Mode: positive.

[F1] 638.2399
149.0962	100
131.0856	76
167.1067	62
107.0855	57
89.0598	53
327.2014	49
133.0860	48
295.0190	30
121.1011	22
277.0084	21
Ranked ion formulas (unconfirmed): C32H41NNaO9S+, score 0.08. Fragments with one fitting formula: 167.1067 C10H15O2+, 149.0962 C10H13O+, 133.0860 C6H13O3+, 131.0856 C10H11+, 121.1011 C9H13+, 107.0855 C8H11+, 89.0598 C4H9O2+. Possible markers: 133.0860 (polyethylene glycol unit), 89.0598 (polyethylene glycol unit). Retention 8.1 min.

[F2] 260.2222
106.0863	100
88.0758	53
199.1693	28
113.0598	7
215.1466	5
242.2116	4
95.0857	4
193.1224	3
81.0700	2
Likely N,N-bis(2-hydroxyethyl)decanamide, CCCCCCCCCC(=O)N(CCO)CCO (C14H29NO3, [M+H]+). Class: Fatty Acyls. Retention 8.5 min.
Fragment ions: m/z 88.0758 C4H10NO+; m/z 106.0863 C4H12NO2+ (piece *N(CCO)CCO); m/z 113.0598 C6H9O2+; m/z 199.1693 C12H23O2+ (C2H7NO lost); m/z 242.2116 C14H28NO2+ (H2O lost)
Possible structures for C14H29NO3 [M+H]+ (probability): N,N-bis(2-hydroxyethyl)decanamide, CCCCCCCCCC(=O)N(CCO)CCO (77%); something else (23%)

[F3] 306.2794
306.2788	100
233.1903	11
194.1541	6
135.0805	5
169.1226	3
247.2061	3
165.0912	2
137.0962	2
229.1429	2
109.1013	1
Tentative composition C20H36NO+. Retention 8.8 min.
Fragment ions: m/z 109.1013 C8H13+; m/z 135.0805 C9H11O+; m/z 137.0962 C9H13O+; m/z 194.1541 C12H20NO+; m/z 233.1903 C16H25O+ (C4H11N lost); m/z 247.2061 C17H27O+ (C3H9N lost); m/z 306.2788 C20H36NO+ (precursor)

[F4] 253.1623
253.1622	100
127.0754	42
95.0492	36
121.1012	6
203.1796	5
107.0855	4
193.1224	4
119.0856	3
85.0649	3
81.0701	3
Fragments with one fitting formula: 121.1012 C9H13+, 119.0856 C9H11+, 107.0855 C8H11+, 95.0492 C6H7O+, 85.0649 C5H9O+, 81.0701 C6H9+. Retention 9.0 min.

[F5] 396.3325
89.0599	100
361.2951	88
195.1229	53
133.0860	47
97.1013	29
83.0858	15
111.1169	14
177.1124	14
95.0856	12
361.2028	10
Likely formula C20H42O6 ([M+NH4]+, ion C20H46NO6+). Retention 9.0 min.
Fragment ions: m/z 83.0858 C6H11+; m/z 89.0599 C4H9O2+; m/z 95.0856 C7H11+; m/z 97.1013 C7H13+; m/z 111.1169 C8H15+; m/z 133.0860 C6H13O3+; m/z 177.1124 C8H17O4+; m/z 195.1229 C8H19O5+; m/z 361.2951 C20H41O5+ (H2O + NH3 lost)
Possible structures for C20H42O6 [M+NH4]+ (probability): CCCCCCCCCCC(O)COCCOCCOCCOCCO (23%); OCCCCCCCCCCCCOCCOCCOCCOCCO (6%); something else (71%)

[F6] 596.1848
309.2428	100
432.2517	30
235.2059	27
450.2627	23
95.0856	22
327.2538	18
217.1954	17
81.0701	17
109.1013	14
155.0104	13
Fragments with one fitting formula: 109.1013 C8H13+, 95.0856 C7H11+, 81.0701 C6H9+. Retention 9.3 min.

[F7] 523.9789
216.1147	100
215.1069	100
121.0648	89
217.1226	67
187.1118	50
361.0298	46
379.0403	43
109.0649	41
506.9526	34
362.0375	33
Ranked ion formulas (unconfirmed): C16H19BrN3O8S2+, score 0.59. Assuming C16H19BrN3O8S2+: fragment formulas: 506.9526 C16H16BrN2O8S2+, 362.0375 C13H16NO7S2+, 217.1226 C14H17O2+, 215.1069 C14H15O2+, 187.1118 C13H15O+, 121.0648 C8H9O+, 109.0649 C7H9O+. Neutral losses: NH3 to 506.9526. Retention 9.6 min.

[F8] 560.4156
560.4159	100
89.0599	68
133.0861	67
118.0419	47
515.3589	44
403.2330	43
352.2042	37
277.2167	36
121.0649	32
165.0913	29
Tentatively CCOCCOCCOCCOCCOCCOCCOCCOc1ccc(C(C)(C)CC(C)(C)C)cc1 (C30H54O8, [M+NH4]+). A better scan would help confirm this. Retention 10.5 min.
Fragment ions: m/z 118.0419 C8H6O+•; m/z 121.0649 C8H9O+; m/z 165.0913 C10H13O2+; m/z 277.2167 C18H29O2+; m/z 403.2330 C20H35O8+; m/z 515.3589 C28H51O8+ (C2H7N lost); m/z 560.4159 C30H58NO8+ (precursor)
Possible structures for C30H54O8 [M+NH4]+ (probability): CCOCCOCCOCCOCCOCCOCCOCCOc1ccc(C(C)(C)CC(C)(C)C)cc1 (50%); something else (50%)

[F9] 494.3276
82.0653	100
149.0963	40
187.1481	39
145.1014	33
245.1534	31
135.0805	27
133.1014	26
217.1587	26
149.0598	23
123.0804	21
Tentative composition C31H44NO4+. Retention 11.2 min.
Fragment ions: m/z 82.0653 C5H8N+; m/z 123.0804 C8H11O+; m/z 133.1014 C10H13+; m/z 135.0805 C9H11O+; m/z 145.1014 C11H13+; m/z 149.0598 C9H9O2+; m/z 149.0963 C10H13O+; m/z 187.1481 C14H19+; m/z 217.1587 C15H21O+; m/z 245.1534 C16H21O2+

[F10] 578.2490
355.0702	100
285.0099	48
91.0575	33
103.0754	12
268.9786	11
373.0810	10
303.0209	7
Likely siloxane background ion. Retention 11.8 min.

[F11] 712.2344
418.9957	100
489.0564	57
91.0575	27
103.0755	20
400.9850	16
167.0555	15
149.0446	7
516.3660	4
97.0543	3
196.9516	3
Fragments with one fitting formula: 149.0446 C5H9O5+, 103.0755 C5H11O2+. Retention 12.3 min.

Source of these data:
Source given for the study: environmental samples
Instrument: Q Exactive
Study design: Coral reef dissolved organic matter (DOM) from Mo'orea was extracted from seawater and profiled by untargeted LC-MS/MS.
Material: seawater DOM (PPL extract)
Setting: coral reef, Mo'orea
Method: Q Exactive LC-MS/MS, PPL extract
Title: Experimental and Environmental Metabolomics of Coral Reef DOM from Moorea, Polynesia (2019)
